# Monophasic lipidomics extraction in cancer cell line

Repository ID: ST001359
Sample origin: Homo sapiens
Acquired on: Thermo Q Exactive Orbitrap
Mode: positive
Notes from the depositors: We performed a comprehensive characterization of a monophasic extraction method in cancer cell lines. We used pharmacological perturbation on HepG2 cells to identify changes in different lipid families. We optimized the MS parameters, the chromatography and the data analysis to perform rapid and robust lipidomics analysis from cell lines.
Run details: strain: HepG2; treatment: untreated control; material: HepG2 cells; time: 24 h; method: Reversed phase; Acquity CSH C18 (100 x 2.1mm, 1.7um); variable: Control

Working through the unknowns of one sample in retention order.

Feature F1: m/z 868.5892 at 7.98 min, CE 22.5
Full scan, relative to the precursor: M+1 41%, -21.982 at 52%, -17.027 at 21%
	[591.5346]=100 (C38H71O4+)
Identity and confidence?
Likely formula C44H83O13P ([M+NH4]+, ion C44H87NO13P+).

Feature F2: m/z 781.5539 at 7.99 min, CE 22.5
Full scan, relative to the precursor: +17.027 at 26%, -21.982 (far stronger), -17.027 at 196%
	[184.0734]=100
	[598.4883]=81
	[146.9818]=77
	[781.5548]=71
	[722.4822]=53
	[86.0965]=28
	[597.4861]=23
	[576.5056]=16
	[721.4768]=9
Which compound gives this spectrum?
The ion is C42H80NNaO8P+. The selected precursor is its M+1 isotope peak.

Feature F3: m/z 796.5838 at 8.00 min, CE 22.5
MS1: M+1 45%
	[184.0734]=100 (C5H15NO4P+)
	[737.4516]=5
	[162.9558]=5
	[796.5909]=4 (precursor)
	[86.0965]=4
Which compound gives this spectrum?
Likely formula C45H82NO8P ([M+H]+, ion C45H83NO8P+).

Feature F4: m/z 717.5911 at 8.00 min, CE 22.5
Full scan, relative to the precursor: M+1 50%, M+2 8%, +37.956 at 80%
	[184.0734]=100 (C5H15NO4P+)
	[576.5049]=8
Identity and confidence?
Likely formula C40H81N2O6P ([M+H]+, ion C40H82N2O6P+).

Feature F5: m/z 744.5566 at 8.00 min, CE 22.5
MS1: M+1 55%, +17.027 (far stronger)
	[184.0734]=100 (C5H15NO4P+)
	[744.5491]=7 (precursor)
	[196.0739]=6 (C6H15NO4P+)
What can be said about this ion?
Ion formula probably C41H79NO8P+.

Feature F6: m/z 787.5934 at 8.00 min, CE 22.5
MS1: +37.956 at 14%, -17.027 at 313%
	[184.0734]=100 (C5H15NO4P+)
	[185.0770]=34
	[186.0776]=21
	[603.5330]=12
	[787.6010]=6 (precursor)
	[602.5269]=4
	[88.1120]=3
Best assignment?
Ion formula probably C43H84N2O8P+. Another ion of the same compound would help confirm this.

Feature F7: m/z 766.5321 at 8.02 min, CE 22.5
	[577.5193]=100
	[625.5190]=51
	[339.2892]=16 (C21H39O3+)
	[265.2527]=4 (C18H33O+)
	[95.0856]=4
	[81.0700]=3
What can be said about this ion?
Ion formula probably C41H78NNaO8P+. The spectrum may be mixed.

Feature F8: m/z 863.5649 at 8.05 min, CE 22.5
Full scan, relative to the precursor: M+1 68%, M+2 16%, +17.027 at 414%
	[603.5347]=100 (C39H71O4+)
	[184.0735]=9
	[95.0856]=4 (C7H11+)
	[67.0597]=3
Annotation?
Likely the lipid PI 36:2 (C45H83O13P, [M+H]+).

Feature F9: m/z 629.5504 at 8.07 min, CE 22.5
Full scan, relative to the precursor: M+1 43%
	[629.5504]=100 (precursor)
	[95.0857]=18 (C7H11+)
	[109.1014]=12 (C8H13+)
	[81.0699]=11 (C6H9+)
	[83.0856]=10 (C6H11+)
	[67.0545]=7 (C5H7+)
	[97.1015]=7 (C7H13+)
	[265.2527]=7 (C18H33O+)
	[121.1016]=6 (C9H13+)
	[135.1174]=6 (C10H15+)
Annotation?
Ion formula probably C41H73O4+.

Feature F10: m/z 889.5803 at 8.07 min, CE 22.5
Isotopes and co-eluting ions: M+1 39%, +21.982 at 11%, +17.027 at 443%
	[629.5504]=100 (C41H73O4+)
	[184.0733]=18 (C9H12O4+•)
	[81.0699]=5 (C6H9+)
	[95.0856]=5 (C7H11+)
	[758.5677]=5
	[265.2530]=5 (C18H33O+)
	[109.1014]=4
	[69.9504]=4
Best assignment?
Tentatively the lipid PI 38:3 (C47H85O13P, [M+H]+).

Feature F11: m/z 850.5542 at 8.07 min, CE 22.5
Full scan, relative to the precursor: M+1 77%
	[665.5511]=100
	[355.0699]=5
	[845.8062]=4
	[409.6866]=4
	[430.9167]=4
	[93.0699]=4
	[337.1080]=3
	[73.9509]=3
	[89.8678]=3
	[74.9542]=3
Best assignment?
Ion formula probably C47H81NO10P+. This scan alone may not settle the call.

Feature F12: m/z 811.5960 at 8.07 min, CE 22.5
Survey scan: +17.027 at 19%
	[184.0735]=100 (C5H15NO4P+)
	[627.5355]=45
	[341.3055]=22 (C21H41O3+)
	[185.0770]=18
	[186.0783]=6
	[811.5980]=5 (precursor)
	[203.1797]=3
Best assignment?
Ion formula probably C45H84N2O8P+. Another ion of the same compound would help confirm this.

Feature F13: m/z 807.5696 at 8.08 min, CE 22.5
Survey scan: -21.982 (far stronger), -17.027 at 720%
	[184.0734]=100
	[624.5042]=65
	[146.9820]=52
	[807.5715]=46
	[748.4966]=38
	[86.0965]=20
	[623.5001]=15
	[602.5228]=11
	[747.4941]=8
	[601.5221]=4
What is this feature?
Ion formula probably C44H82NNaO8P+. The selected precursor is its M+1 isotope peak.

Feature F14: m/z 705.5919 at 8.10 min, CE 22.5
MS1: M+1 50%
	[184.0735]=100 (C5H15NO4P+)
Which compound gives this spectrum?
Likely formula C39H81N2O6P ([M+H]+, ion C39H82N2O6P+).

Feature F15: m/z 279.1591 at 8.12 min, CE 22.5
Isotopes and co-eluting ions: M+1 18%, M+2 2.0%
	[149.0235]=100 (C8H5O3+)
	[205.0859]=4
	[57.0702]=3
Which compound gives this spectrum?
Likely formula C16H22O4 ([M+H]+, ion C16H23O4+). Class: Benzene and substituted derivatives.
Ranked candidates for C16H22O4 [M+H]+: Dibutyl phthalate, CCCCOC(=O)c1ccccc1C(=O)OCCCC (44%) | Diisobutyl phthalate, CC(C)COC(=O)c1ccccc1C(=O)OCC(C)C (9%) | Butyl isobutyl phthalate, CCCCOC(=O)c1ccccc1C(=O)OCC(C)C (7%) | Octyl hydrogen phthalate, CCCCCCCCOC(=O)c1ccccc1C(=O)O (6%) | something else (34%)

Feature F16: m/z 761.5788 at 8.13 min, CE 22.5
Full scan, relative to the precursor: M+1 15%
	[184.0735]=100 (C5H15NO4P+)
	[185.0770]=34
	[186.0779]=23
	[761.5800]=8 (precursor)
	[577.5194]=5
Annotation?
Ion formula probably C41H82N2O8P+. Another ion of the same compound would help confirm this.

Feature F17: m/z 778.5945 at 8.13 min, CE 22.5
	[184.0734]=100 (C5H15NO4P+)
	[637.5194]=77 (C35H74O7P+)
	[778.5976]=7 (precursor)
	[95.0856]=3
Identity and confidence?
Tentatively the lipid PS O-36:0 (C42H84NO9P, [M+H]+). The spectrum may be mixed.

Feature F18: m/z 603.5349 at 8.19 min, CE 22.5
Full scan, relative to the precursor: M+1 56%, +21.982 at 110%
	[603.5353]=100 (precursor)
	[341.3052]=70 (C21H41O3+)
	[95.0856]=23 (C7H11+)
	[81.0700]=19 (C6H9+)
	[109.1012]=15 (C8H13+)
	[97.1014]=12 (C7H13+)
	[83.0855]=12 (C6H11+)
	[123.1171]=12 (C9H15+)
	[57.0702]=10 (C4H9+)
	[71.0857]=9 (C5H11+)
Which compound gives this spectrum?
Likely formula C39H72O5 ([M+H-H2O]+, ion C39H71O4+).

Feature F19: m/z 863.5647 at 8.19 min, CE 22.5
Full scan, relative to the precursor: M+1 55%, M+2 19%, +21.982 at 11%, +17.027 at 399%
	[603.5349]=100 (C39H71O4+)
	[341.3050]=42 (C21H41O3+)
	[184.0736]=25 (C9H12O4+•)
	[95.0857]=8 (C7H11+)
	[81.0699]=6 (C6H9+)
	[109.1012]=6 (C8H13+)
	[185.0773]=3
	[67.0597]=3
Which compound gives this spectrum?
Tentatively the lipid PI 36:2 (C45H83O13P, [M+H]+).

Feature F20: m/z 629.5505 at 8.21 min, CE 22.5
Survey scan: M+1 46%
	[629.5508]=100 (precursor)
	[339.2893]=42 (C21H39O3+)
	[95.0856]=19 (C7H11+)
	[109.1012]=15 (C8H13+)
	[81.0699]=15 (C6H9+)
	[83.0856]=10 (C6H11+)
	[121.1015]=9 (C9H13+)
	[135.1165]=8 (C10H15+)
	[97.1014]=8 (C7H13+)
	[69.0700]=8 (C5H9+)
Identity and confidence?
Ion formula probably C41H73O4+.

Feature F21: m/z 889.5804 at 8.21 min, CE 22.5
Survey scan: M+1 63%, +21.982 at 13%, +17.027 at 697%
	[629.5508]=100 (C41H73O4+)
	[339.2895]=22 (C21H39O3+)
	[184.0735]=5
	[95.0855]=5 (C7H11+)
	[69.9506]=5
	[81.0698]=5 (C6H9+)
	[109.1013]=4 (C8H13+)
	[83.0855]=3
	[123.1168]=3
What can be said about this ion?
Tentatively the lipid PI 38:3 (C47H85O13P, [M+H]+).

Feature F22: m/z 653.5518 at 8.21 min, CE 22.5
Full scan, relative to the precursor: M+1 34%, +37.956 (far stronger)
	[653.5499]=100 (precursor)
	[57.0703]=9 (C4H9+)
	[119.0854]=9 (C9H11+)
	[538.4905]=7
	[81.0701]=7 (C6H9+)
	[95.0856]=7 (C7H11+)
	[105.0701]=6 (C8H9+)
	[137.1320]=6 (C10H17+)
	[489.4210]=5
	[443.3580]=5
Identity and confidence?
Likely formula C43H74O5 ([M+H-H2O]+, ion C43H73O4+). This scan alone may not settle the call.

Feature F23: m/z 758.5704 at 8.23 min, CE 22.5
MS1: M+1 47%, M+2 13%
	[184.0734]=100 (C5H15NO4P+)
	[758.5692]=5 (precursor)
What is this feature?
Likely formula C42H80NO8P ([M+H]+, ion C42H81NO8P+). Class: Glycerophospholipids.

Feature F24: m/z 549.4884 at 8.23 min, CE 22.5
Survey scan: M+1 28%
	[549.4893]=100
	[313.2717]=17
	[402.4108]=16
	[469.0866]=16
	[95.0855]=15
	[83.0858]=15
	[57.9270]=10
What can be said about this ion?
The ion is C35H65O4+. This scan alone may not settle the call.

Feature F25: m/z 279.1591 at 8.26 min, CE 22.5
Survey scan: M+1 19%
	[149.0234]=100 (C8H5O3+)
	[205.0859]=4
	[57.0702]=3
Best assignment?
Likely formula C16H22O4 ([M+H]+, ion C16H23O4+).
Ranked candidates for C16H22O4 [M+H]+: Dibutyl phthalate, CCCCOC(=O)c1ccccc1C(=O)OCCCC (42%) | Diisobutyl phthalate, CC(C)COC(=O)c1ccccc1C(=O)OCC(C)C (10%) | Butyl isobutyl phthalate, CCCCOC(=O)c1ccccc1C(=O)OCC(C)C (7%) | Octyl hydrogen phthalate, CCCCCCCCOC(=O)c1ccccc1C(=O)O (6%) | something else (35%)

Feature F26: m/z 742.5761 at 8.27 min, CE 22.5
	[601.5193]=100 (C39H69O4+)
	[184.0734]=13 (C5H15NO4P+)
	[95.0855]=4
	[81.0699]=3
Which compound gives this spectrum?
Likely formula C42H80NO7P ([M+H]+, ion C42H81NO7P+). The spectrum may be mixed.

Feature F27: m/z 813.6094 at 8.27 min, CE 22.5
	[184.0734]=100 (C5H15NO4P+)
	[185.0769]=35
	[628.5388]=23
	[186.0779]=19
	[813.6080]=7 (precursor)
	[341.3054]=5 (C21H41O3+)
	[627.5344]=3
	[342.3092]=3
Identity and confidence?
Ion formula probably C45H86N2O8P+. The spectrum may be mixed.

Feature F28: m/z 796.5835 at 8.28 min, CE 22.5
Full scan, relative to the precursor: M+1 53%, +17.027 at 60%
	[184.0734]=100 (C5H15NO4P+)
	[796.5844]=6 (precursor)
Annotation?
Ion formula probably C45H83NO8P+.

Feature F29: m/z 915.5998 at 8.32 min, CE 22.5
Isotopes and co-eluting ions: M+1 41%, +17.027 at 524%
	[655.5662]=100 (C43H75O4+)
	[184.0742]=24 (C9H12O4+•)
	[784.5874]=8
	[655.4623]=6
	[675.0974]=6
	[95.0860]=6 (C7H11+)
	[499.1131]=5
	[509.8606]=5
	[595.6396]=4 (C40H83O2+)
	[124.8485]=4
Identity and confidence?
Ion formula probably C49H88O13P+. Another ion of the same compound would help confirm this.

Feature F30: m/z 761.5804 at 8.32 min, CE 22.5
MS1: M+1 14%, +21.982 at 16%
	[184.0734]=100 (C5H15NO4P+)
	[185.0769]=25
	[186.0779]=13
	[761.5867]=5 (precursor)
Annotation?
Tentatively the lipid PC 31:0 (C39H78NO8P, [M+CH3CN+H]+). Another ion of the same compound would help confirm this.

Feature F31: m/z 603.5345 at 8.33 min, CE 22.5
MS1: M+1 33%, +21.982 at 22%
	[603.5334]=100 (precursor)
	[341.3054]=89 (C21H41O3+)
	[81.0700]=29 (C6H9+)
	[95.0856]=25 (C7H11+)
	[123.1168]=13 (C9H15+)
	[85.1011]=10 (C6H13+)
	[109.1012]=10 (C8H13+)
	[69.0700]=8 (C5H9+)
	[97.1016]=7 (C7H13+)
	[67.0545]=7 (C5H7+)
Which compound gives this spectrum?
Likely formula C39H72O5 ([M+H-H2O]+, ion C39H71O4+).

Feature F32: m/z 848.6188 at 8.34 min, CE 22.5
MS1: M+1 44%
	[184.0734]=100 (C5H15NO4P+)
	[162.9556]=4
What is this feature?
Ion formula probably C49H87NO8P+.

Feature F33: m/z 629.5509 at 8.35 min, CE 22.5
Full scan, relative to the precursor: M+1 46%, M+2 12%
	[629.5507]=100 (precursor)
	[95.0857]=20 (C7H11+)
	[341.3052]=15 (C21H41O3+)
	[71.0857]=13 (C5H11+)
	[81.0700]=12 (C6H9+)
	[57.0703]=11 (C4H9+)
	[93.0700]=11 (C7H9+)
	[109.1015]=9 (C8H13+)
	[85.1012]=9 (C6H13+)
	[83.0857]=7 (C6H11+)
Best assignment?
Ion formula probably C41H73O4+.

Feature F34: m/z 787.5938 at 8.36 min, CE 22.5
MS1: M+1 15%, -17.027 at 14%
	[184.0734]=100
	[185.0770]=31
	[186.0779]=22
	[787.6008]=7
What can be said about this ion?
Ion formula probably C41H85N2NaO8P+. Another ion of the same compound would help confirm this.
